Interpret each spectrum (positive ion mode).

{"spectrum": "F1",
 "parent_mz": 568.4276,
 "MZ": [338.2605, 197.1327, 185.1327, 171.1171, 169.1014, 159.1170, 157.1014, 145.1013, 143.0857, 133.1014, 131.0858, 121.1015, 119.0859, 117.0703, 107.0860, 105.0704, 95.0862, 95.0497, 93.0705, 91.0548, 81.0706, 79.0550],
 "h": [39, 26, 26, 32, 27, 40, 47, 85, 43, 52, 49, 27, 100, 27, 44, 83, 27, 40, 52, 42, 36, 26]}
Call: Small ions: 145.1013 C11H13+, 119.0859 C9H11+, 105.0704 C8H9+. CE 27.5.

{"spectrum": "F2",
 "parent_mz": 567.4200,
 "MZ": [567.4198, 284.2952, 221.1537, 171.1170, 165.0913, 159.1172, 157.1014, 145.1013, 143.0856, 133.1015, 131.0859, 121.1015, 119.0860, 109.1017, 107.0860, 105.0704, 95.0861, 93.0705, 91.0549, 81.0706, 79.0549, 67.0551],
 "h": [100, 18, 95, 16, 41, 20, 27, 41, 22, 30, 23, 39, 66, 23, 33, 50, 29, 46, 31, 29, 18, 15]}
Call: Peaks explained: 221.1537 C14H21O2+, 165.0913 C10H13O2+, 145.1013 C11H13+, 119.0860 C9H11+, 105.0704 C8H9+, 93.0705 C7H9+. Likely formula C40H54O2 ([M+H]+, ion C40H55O2+). Class: Prenol lipids. CE 27.5.
Chance of each structure for C40H54O2 [M+H]+: Diatoxanthin, CC(C#CC1=C(C)CC(O)CC1(C)C)=CC=CC(C)=CC=CC=C(C)C=CC=C(C)C=CC1=C(C)CC(O)CC1(C)C (7%) | CC(C#CC1=C(C)CCCC1(C)C)=CC=CC(C)=CC=CC=C(C)C=CC=C(C)C=CC12OC(CC1(C)C)CC2(C)O (in silico) (3%) | none of these (90%)

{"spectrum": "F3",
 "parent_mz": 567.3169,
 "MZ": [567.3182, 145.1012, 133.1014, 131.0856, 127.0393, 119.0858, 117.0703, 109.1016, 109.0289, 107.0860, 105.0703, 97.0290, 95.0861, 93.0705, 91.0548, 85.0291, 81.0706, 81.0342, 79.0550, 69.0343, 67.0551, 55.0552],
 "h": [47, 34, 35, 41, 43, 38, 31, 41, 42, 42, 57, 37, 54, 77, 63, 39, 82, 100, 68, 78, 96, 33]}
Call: Assigned ions: 93.0705 C7H9+, 81.0706 C6H9+, 81.0342 C5H5O+, 79.0550 C6H7+, 69.0343 C4H5O+, 67.0551 C5H7+. Ion formula probably C30H47O10+. CE 27.5.

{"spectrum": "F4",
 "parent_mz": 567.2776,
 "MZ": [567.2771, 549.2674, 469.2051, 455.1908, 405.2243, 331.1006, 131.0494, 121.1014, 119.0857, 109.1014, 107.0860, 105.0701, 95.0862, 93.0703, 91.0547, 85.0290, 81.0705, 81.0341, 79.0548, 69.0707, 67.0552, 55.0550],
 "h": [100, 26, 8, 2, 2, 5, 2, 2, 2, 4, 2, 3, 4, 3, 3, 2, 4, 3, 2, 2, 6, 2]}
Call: Tentative formulas, best first: C27H44NaO11+ 0.57. The first would be C27H44O11 as [M+Na]+. Assuming C27H44NaO11+: assigned ions: 549.2674 C27H42NaO10+, 469.2051 C21H34NaO10+, 331.1006 C12H20NaO9+, 67.0552 C5H7+. Losses from the precursor: H2O to 549.2674. CE 27.5.

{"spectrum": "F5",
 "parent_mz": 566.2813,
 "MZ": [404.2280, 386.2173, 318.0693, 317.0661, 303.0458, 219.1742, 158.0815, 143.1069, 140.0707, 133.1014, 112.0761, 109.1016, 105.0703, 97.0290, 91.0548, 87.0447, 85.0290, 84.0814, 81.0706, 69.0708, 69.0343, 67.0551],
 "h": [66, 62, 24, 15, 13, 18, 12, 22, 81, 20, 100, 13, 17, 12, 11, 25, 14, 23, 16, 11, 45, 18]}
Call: Peaks explained: 404.2280 C19H34NO8+, 140.0707 C7H10NO2+, 112.0761 C6H10NO+. Ion formula probably C25H44NO13+. CE 27.5.

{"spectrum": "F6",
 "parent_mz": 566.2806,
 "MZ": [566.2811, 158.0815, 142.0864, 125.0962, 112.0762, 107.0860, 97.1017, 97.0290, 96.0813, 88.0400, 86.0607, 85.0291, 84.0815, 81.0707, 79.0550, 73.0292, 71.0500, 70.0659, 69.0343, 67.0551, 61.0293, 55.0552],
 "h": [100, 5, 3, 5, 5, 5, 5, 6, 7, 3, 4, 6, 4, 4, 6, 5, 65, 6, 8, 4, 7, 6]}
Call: Small ions: 97.1017 C7H13+, 97.0290 C5H5O2+, 96.0813 C6H10N+. CE 27.5.

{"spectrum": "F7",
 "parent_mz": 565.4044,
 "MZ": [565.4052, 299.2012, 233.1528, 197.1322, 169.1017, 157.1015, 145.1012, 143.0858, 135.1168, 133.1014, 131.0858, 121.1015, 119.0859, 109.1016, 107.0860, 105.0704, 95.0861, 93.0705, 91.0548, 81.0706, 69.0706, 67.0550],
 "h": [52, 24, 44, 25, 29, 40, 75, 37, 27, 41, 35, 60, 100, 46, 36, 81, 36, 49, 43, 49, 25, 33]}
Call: Assigned ions: 145.1012 C11H13+, 119.0859 C9H11+, 105.0704 C8H9+. Tentatively CC(C#CC1=C(C)CC(O)CC1(C)C)=CC=CC(C)=CC=CC=C(C)C=CC=C(C)C#CC1C(C)=CC(O)CC1(C)C or a related isomer (C40H52O2, [M+H]+). Class: Prenol lipids. CE 27.5.
Chance of each structure: violaxanthin, CC(C=CC=C(C)C=CC12OC1(C)CC(O)CC2(C)C)=CC=CC=C(C)C=CC=C(C)C=CC12OC1(C)CC(O)CC2(C)C as [M+H-2H2O]+ (5%) | CC(C#CC1=C(C)CC(O)CC1(C)C)=CC=CC(C)=CC=CC=C(C)C=CC=C(C)C#CC1C(C)=CC(O)CC1(C)C as [M+H]+ (5%) | none of these (90%)

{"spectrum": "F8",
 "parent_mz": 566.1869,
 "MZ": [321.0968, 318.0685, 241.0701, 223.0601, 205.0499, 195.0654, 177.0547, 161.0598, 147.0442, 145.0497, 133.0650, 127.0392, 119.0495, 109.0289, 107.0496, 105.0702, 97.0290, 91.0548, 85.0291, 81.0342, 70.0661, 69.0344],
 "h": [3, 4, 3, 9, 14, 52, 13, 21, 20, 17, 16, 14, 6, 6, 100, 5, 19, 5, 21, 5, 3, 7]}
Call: Peaks explained: 195.0654 C10H11O4+, 107.0496 C7H7O+. Likely formula C26H28O13 ([M+NH4]+, ion C26H32NO13+). CE 27.5.

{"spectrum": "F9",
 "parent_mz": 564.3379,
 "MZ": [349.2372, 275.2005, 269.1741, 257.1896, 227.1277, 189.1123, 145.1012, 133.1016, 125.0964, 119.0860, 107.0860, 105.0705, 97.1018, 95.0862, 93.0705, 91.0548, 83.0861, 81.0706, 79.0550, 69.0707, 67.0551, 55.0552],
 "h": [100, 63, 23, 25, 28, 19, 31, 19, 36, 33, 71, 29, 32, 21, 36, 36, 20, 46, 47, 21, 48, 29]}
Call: Likely formula C27H46O11 ([M+NH4]+, ion C27H50NO11+). CE 27.5.

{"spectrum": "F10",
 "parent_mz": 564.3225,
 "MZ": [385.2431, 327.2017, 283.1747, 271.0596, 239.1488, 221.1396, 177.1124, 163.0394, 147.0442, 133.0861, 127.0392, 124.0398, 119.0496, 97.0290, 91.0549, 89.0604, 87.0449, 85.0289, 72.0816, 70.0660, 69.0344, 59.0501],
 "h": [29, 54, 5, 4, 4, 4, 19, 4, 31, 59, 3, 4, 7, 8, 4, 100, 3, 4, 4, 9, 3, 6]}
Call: Small ions: 133.0861 C6H13O3+, 97.0290 C5H5O2+, 89.0604 C4H9O2+. Possible markers: 133.0861 (polyethylene glycol unit), 89.0604 (polyethylene glycol unit). CE 27.5.

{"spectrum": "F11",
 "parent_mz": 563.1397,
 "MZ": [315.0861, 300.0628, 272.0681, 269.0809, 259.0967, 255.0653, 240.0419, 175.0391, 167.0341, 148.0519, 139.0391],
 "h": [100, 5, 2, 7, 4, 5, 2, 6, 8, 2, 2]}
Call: Main product ions: 269.0809 C16H13O4+, 167.0341 C8H7O4+. Likely formula C26H26O14 ([M+H]+, ion C26H27O14+). CE 27.5.

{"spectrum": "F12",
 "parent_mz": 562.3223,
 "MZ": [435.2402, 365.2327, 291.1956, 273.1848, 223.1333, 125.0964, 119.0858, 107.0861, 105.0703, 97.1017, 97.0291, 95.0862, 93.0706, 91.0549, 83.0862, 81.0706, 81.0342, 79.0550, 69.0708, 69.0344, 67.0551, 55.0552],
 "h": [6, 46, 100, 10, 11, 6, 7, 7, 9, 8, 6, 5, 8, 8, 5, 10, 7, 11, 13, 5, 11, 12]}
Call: Peaks explained: 365.2327 C21H33O5+, 291.1956 C18H27O3+, 69.0708 C5H9+, 55.0552 C4H7+. Likely formula C27H44O11 ([M+NH4]+, ion C27H48NO11+). CE 27.5.

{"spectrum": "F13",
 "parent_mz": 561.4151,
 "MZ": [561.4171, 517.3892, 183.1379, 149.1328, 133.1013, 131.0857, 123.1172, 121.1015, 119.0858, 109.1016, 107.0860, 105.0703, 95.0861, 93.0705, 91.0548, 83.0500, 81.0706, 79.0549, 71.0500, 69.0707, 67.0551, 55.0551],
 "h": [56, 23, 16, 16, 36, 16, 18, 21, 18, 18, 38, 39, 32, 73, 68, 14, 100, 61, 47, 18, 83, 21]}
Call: Fragments: 93.0705 C7H9+, 81.0706 C6H9+, 67.0551 C5H7+. Ion formula probably C34H57O6+. CE 27.5.

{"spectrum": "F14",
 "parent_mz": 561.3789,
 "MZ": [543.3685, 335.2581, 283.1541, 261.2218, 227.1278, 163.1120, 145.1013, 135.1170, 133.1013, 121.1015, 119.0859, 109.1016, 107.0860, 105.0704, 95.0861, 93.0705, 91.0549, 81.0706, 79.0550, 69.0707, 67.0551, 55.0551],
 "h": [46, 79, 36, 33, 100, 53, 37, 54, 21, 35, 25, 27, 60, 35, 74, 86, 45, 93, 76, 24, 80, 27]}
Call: Fragments: 227.1278 C12H19O4+, 81.0706 C6H9+. Likely formula C33H52O7 ([M+H]+, ion C33H53O7+). CE 27.5.

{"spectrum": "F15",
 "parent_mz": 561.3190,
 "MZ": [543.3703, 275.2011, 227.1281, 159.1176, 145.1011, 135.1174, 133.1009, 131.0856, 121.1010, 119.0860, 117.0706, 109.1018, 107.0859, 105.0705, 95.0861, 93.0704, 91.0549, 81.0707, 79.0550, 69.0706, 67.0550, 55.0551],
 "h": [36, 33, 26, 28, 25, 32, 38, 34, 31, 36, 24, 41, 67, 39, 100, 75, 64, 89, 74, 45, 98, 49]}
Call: Small ions: 107.0859 C8H11+, 95.0861 C7H11+, 93.0704 C7H9+. CE 27.5.

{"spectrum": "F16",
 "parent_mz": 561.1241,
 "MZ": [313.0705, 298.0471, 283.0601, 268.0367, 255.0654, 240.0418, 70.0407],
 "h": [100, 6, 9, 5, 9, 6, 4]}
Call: Fragments: 283.0601 C16H11O5+, 255.0654 C15H11O4+. Likely formula C26H24O14 ([M+H]+, ion C26H25O14+). CE 27.5.

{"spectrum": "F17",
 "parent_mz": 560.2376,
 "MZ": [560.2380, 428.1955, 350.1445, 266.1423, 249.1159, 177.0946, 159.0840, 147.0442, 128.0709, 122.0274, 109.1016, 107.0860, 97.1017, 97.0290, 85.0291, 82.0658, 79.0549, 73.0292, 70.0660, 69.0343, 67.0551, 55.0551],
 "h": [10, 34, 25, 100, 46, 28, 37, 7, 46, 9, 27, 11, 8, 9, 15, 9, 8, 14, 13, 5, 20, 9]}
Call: Losses from the precursor: C5H8O4 to 428.1955. Small ions: 128.0709 C6H10NO2+, 109.1016 C8H13+, 85.0291 C4H5O2+. CE 27.5.

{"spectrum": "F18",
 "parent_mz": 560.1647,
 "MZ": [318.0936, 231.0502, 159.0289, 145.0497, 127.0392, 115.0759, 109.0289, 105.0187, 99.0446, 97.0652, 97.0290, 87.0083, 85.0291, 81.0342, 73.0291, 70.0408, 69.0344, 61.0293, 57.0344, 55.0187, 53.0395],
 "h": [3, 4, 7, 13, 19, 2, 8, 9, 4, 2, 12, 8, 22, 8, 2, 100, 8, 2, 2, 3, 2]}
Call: Small ions: 145.0497 C6H9O4+, 127.0392 C6H7O3+, 85.0291 C4H5O2+. CE 27.5.

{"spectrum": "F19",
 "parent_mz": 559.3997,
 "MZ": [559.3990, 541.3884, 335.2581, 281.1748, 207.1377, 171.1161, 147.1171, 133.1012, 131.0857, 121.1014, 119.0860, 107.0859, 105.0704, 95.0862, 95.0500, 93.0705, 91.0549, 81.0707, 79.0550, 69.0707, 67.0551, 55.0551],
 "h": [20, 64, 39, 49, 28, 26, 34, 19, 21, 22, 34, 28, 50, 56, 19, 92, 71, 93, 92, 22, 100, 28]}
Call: Fragment formulas: 93.0705 C7H9+, 81.0707 C6H9+, 79.0550 C6H7+, 67.0551 C5H7+. Ion formula probably C34H55O6+. CE 27.5.

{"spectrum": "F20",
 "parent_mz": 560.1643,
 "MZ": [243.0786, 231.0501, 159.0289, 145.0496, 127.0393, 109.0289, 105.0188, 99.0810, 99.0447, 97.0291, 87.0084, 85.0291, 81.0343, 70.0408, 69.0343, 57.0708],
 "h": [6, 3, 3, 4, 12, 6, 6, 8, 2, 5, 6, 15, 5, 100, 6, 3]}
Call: Small ions: 127.0393 C6H7O3+, 99.0810 C6H11O+, 85.0291 C4H5O2+. CE 27.5.

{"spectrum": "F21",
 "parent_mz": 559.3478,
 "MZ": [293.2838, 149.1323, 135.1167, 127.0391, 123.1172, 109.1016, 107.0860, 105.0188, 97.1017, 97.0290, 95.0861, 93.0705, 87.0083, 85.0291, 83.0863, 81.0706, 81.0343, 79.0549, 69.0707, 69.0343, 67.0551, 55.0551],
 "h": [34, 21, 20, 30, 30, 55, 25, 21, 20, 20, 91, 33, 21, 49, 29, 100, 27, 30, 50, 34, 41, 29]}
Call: Small ions: 109.1016 C8H13+, 95.0861 C7H11+, 93.0705 C7H9+. CE 27.5.

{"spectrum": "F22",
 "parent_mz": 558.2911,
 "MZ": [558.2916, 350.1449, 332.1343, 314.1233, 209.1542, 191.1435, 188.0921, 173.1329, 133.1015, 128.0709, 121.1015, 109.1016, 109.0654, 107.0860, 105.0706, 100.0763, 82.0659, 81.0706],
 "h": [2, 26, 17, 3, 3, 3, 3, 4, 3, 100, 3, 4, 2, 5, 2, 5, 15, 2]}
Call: Fragment formulas: 350.1449 C14H24NO9+, 332.1343 C14H22NO8+, 128.0709 C6H10NO2+, 107.0860 C8H11+, 100.0763 C5H10NO+, 82.0659 C5H8N+. Ion formula probably C27H44NO11+. CE 27.5.

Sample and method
Study organism: Pterocarpus macrocarpus
Mass spectrometer: Q Exactive
Data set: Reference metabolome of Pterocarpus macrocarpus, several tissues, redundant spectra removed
